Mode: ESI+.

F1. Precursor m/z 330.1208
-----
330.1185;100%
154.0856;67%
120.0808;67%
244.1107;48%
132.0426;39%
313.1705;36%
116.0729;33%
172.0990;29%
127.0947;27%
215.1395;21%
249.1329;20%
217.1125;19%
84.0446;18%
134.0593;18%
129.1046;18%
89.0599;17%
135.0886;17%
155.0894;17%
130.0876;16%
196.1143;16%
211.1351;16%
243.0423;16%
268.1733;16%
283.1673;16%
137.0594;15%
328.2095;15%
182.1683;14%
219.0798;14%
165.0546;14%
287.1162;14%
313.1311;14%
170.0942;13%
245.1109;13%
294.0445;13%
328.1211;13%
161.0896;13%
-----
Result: Mass differences fit HNCO to 287.1162. By mass alone: 130.0876 C6H12NO2+, 120.0808 C8H10N+, 89.0599 C4H9O2+, 84.0446 C4H6NO+. RT = 2.2 min

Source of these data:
Sample origin: Homo sapiens
Mass spectrometer: maXis
Study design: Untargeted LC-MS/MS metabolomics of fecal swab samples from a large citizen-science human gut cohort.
Material: feces
Clinical group: healthy
Extract: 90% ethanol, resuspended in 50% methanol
Project: AmericanGut3K dataset
